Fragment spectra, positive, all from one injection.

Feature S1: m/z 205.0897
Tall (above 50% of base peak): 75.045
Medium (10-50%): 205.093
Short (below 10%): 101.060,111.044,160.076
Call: Formula candidates: C9H17O3S+ 0.77. Under C9H17O3S+: fragments: 111.044 C6H7O2+, 101.060 C5H9O2+, 75.045 C3H7O2+. tR 59 s.

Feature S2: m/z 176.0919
Tall (above 50% of base peak): 84.045 [C4H6NO+ loss of C3H8O3],116.071 [C5H10NO2+ loss of C2H4O2]
Medium (10-50%): 134.072,144.066 [C6H10NO3+ loss of CH4O],159.065 [C7H11O4+ loss of NH3]
Short (below 10%): 97.065 [C6H9O+ loss of CH5NO3],98.061 [C5H8NO+ loss of C2H6O3],125.003,141.091,144.102,148.076,158.069,158.083 [C7H12NO3+ loss of H2O]
Call: Tentatively dimethyl 2-aminopentanedioate, COC(=O)CCC(N)C(=O)OC (C7H13NO4, [M+H]+). Likely class: Carboxylic acids and derivatives. tR 59 s.
Candidates for C7H13NO4 [M+H]+, with the chance of each: 68% dimethyl 2-aminopentanedioate, COC(=O)CCC(N)C(=O)OC | 32% something else

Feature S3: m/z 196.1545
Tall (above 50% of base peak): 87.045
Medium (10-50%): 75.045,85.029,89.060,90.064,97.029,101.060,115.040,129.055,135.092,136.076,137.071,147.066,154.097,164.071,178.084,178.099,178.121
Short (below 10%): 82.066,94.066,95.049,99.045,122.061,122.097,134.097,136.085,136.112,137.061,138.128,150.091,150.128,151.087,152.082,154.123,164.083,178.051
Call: Ion formula probably C8H22NO4+. tR 61 s.

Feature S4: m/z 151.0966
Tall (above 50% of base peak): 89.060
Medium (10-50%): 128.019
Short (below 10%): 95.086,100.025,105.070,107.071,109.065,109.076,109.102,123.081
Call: Formula candidates: C6H15O4+ 0.78. Top candidate: [M+H]+ of C6H14O4. Under C6H15O4+: main product ions: 107.071 C4H11O3+, 89.060 C4H9O2+. tR 61 s.

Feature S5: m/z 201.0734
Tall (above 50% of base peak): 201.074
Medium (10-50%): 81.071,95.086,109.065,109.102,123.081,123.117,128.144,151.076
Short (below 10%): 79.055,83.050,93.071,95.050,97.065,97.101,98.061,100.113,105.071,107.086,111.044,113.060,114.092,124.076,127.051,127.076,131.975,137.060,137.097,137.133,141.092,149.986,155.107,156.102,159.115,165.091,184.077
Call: Ion formula probably C7H14NaO5+. This scan alone may not settle the call. tR 65 s.

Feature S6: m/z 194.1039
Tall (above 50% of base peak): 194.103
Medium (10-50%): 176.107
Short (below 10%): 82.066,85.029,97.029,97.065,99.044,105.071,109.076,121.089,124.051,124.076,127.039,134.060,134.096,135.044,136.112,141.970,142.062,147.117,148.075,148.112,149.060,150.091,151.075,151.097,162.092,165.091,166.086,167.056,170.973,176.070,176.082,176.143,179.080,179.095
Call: The ion is C8H12N5O+. This scan alone may not settle the call. tR 65 s.

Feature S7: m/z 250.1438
Tall (above 50% of base peak): 250.145 [precursor]
Short (below 10%): 84.045 [C4H6NO+ loss of C10H14O2],85.029 [C4H5O2+ loss of C10H15NO],87.056,96.045 [C5H6NO+ loss of C9H14O2],98.060 [C5H8NO+ loss of C9H12O2],110.060 [C6H8NO+ loss of C8H12O2],111.044 [C6H7O2+ loss of C8H13NO],113.060 [C6H9O2+ loss of C8H11NO],124.076 [C7H10NO+ loss of C7H10O2],126.055 [C6H8NO2+ loss of C8H12O],133.077,138.055 [C7H8NO2+ loss of C7H12O],140.070 [C7H10NO2+ loss of C7H10O],141.055 [C7H9O3+ loss of C7H11N],151.087,158.082 [C7H12NO3+ loss of C7H8],168.066 [C8H10NO3+ loss of C6H10],176.107 [C11H14NO+ loss of C3H6O2],182.082 [C9H12NO3+ loss of C5H8],187.100 [C12H13NO+•],190.086 [C11H12NO2+ loss of C3H8O],190.123 [C12H16NO+ loss of C2H4O2],191.081,200.092,204.103 [C12H14NO2+ loss of C2H6O],204.139 [C13H18NO+ loss of CH2O2],205.098,218.103,226.923,232.098,232.116,232.133 [C14H18NO2+ loss of H2O],232.171,233.094,233.129
Call: Ion formula probably C14H20NO3+. tR 70 s.

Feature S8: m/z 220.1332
Tall (above 50% of base peak): 220.133 [precursor]
Medium (10-50%): 128.071 [C6H10NO2+ loss of C7H8],170.081
Short (below 10%): 82.066 [C5H8N+ loss of C8H10O2],83.050 [C5H7O+ loss of C8H11NO],84.045 [C4H6NO+ loss of C9H12O],86.060 [C4H8NO+ loss of C9H10O],88.076 [C4H10NO+ loss of C9H8O],97.029 [C5H5O2+ loss of C8H13N],97.065 [C6H9O+ loss of C7H9NO],98.060 [C5H8NO+ loss of C8H10O],99.044 [C5H7O2+ loss of C8H11N],100.076 [C5H10NO+ loss of C8H8O],102.091 [C5H12NO+ loss of C8H6O],110.061 [C6H8NO+ loss of C7H10O],111.044 [C6H7O2+ loss of C7H11N],112.076 [C6H10NO+ loss of C7H8O],113.060 [C6H9O2+ loss of C7H9N],114.055 [C5H8NO2+ loss of C8H10],116.070 [C5H10NO2+ loss of C8H8],124.076 [C7H10NO+ loss of C6H8O],125.059 [C7H9O2+ loss of C6H9N],126.055 [C6H8NO2+ loss of C7H10],126.091 [C7H12NO+ loss of C6H6O],132.102 [C6H14NO2+ loss of C7H4],146.081,152.070 [C8H10NO2+ loss of C5H8],157.086,161.070,162.091 [C10H12NO+ loss of C3H6O],174.126,175.087,188.092,188.128,202.122,203.081
Call: Ion C13H18NO2+, likely [M+H]+ of C13H17NO2; structure open. tR 72 s.

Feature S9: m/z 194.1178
Tall (above 50% of base peak): 194.117 [precursor]
Medium (10-50%): 151.075 [C9H11O2+ loss of C2H5N],176.107 [C11H14NO+ loss of H2O],179.094 [C10H13NO2+•]
Short (below 10%): 82.934,85.029 [C4H5O2+ loss of C7H11N],91.055 [C7H7+ loss of C4H9NO2],121.089,134.060 [C8H8NO+ loss of C3H8O],134.096 [C9H12N+ loss of C2H4O2],135.044 [C8H7O2+ loss of C3H9N],135.091,136.075 [C8H10NO+ loss of C3H6O],137.059,141.971,147.117,148.075 [C9H10NO+ loss of C2H6O],148.086,148.111,149.059,149.070,149.107,152.070 [C8H10NO2+ loss of C3H6],158.095,162.091 [C10H12NO+ loss of CH4O],163.074,164.070 [C9H10NO2+ loss of C2H6],165.091 [C10H13O2+ loss of CH3N],166.086,166.122,170.973,176.070,176.084,176.142,177.102,181.072
Call: Ion C11H16NO2+, likely [M+H]+ of C11H15NO2; structure open. tR 79 s.

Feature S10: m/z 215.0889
Tall (above 50% of base peak): 215.089 [precursor]
Medium (10-50%): 81.071 [C6H9+ loss of C2H7NaO5],84.960,95.050 [C6H7O+ loss of C2H9NaO4],95.086 [C7H11+ loss of CH5NaO5],97.065 [C6H9O+ loss of C2H7NaO4],107.086 [C8H11+ loss of H5NaO5],109.065 [C7H9O+ loss of CH7NaO4],109.102,119.086,123.081,127.050,137.096,137.132,142.004,151.148,165.091,179.107
Short (below 10%): 79.055 [C6H7+ loss of C2H9NaO5],93.070 [C7H9+ loss of CH7NaO5],97.102 [C7H13+ loss of CH3NaO5],111.044 [C6H7O2+ loss of C2H9NaO3],111.081 [C7H11O+ loss of CH5NaO4],113.060 [C6H9O2+ loss of C2H7NaO3],121.101,133.102,137.060 [C8H9O2+ loss of H7NaO3],139.075 [C8H11O2+ loss of H5NaO3],151.075,151.112,155.071 [C8H11O3+ loss of H5NaO2],156.066,158.928,169.123,176.938,197.131
Call: Ion C8H16NaO5+, likely [M+Na]+ of C8H16O5; structure open. This scan alone may not settle the call. tR 79 s.

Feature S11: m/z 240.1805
Tall (above 50% of base peak): 89.060 [C4H9O2+ loss of C6H17NO3],195.123 [C8H19O5+ loss of C2H7N]
Medium (10-50%): 99.045 [C5H7O2+ loss of C5H19NO3],133.086,223.109
Short (below 10%): 85.029 [C4H5O2+ loss of C6H21NO3],87.045 [C4H7O2+ loss of C6H19NO3],97.029 [C5H5O2+ loss of C5H21NO3],127.039,151.097 [C6H15O4+ loss of C4H11NO],159.066,177.112 [C8H17O4+ loss of C2H9NO],180.101,180.139,181.098,222.112,222.150
Call: Ion C10H26NO5+, likely [M+NH4]+ of C10H22O5; structure open. This scan alone may not settle the call. tR 89 s.

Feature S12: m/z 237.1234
Tall (above 50% of base peak): 237.125 [precursor]
Medium (10-50%): 219.112
Short (below 10%): 95.050 [C6H7O+ loss of C6H10N2O2],95.086 [C7H11+ loss of C5H6N2O3],97.065 [C6H9O+ loss of C6H8N2O2],107.086 [C8H11+ loss of C4H6N2O3],109.065 [C7H9O+ loss of C5H8N2O2],110.061 [C6H8NO+ loss of C6H9NO2],119.086 [C9H11+ loss of C3H6N2O3],121.102,123.081,133.102,136.076 [C8H10NO+ loss of C4H7NO2],137.096 [C9H13O+ loss of C3H4N2O2],138.055 [C7H8NO2+ loss of C5H9NO],138.103,145.101,149.096 [C10H13O+ loss of C2H4N2O2],150.092 [C9H12NO+ loss of C3H5NO2],159.117,163.040 [C9H7O3+ loss of C3H10N2],164.071 [C9H10NO2+ loss of C3H7NO],174.092 [C11H12NO+ loss of CH5NO2],175.124 [C11H15N2+ loss of CH2O3],176.108 [C11H14NO+ loss of CH3NO2],177.091 [C11H13O2+ loss of CH4N2O],177.104,177.128,178.086 [C10H12NO2+ loss of C2H5NO],179.107 [C11H15O2+ loss of CH2N2O],191.119 [C11H15N2O+ loss of CH2O2],192.102 [C11H14NO2+ loss of CH3NO],195.114 [C10H15N2O2+ loss of C2H2O],209.129 [C11H17N2O2+ loss of CO],219.151,220.096
Call: The ion is C12H17N2O3+. tR 108 s.

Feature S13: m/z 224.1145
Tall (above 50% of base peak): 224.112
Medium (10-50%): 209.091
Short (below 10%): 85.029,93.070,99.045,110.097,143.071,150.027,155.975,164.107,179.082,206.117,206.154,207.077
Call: Unassigned. tR 111 s.

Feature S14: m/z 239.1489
Tall (above 50% of base peak): 89.060 [C4H9O2+ (piece *CCOCCO)]
Medium (10-50%): 133.086
Short (below 10%): 123.081,221.131
Call: Likely pentaethylene glycol, OCCOCCOCCOCCOCCO (C10H22O6, [M+H]+). Likely class: Organooxygen compounds. tR 114 s.
Candidates for C10H22O6 [M+H]+, with the chance of each: 86% pentaethylene glycol, OCCOCCOCCOCCOCCO | 14% something else

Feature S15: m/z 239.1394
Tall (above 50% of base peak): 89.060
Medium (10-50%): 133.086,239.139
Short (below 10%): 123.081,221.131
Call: Ion C12H19N2O3+, likely [M+H]+ of C12H18N2O3; structure open. tR 115 s.
Candidates for C12H18N2O3 [M+H]+, with the chance of each: 15% Secobarbital, C=CCC1(C(C)CCC)C(O)=NC(=O)N=C1O | 85% something else

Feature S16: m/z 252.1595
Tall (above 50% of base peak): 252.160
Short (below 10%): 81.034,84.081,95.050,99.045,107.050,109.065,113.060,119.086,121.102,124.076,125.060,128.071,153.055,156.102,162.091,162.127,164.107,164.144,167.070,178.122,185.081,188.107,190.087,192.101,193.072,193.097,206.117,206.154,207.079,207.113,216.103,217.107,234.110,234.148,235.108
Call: The ion is C14H22NO3+. tR 121 s.

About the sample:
Source given for the study: environmental samples
Mass spectrometer: Q Exactive
Preparation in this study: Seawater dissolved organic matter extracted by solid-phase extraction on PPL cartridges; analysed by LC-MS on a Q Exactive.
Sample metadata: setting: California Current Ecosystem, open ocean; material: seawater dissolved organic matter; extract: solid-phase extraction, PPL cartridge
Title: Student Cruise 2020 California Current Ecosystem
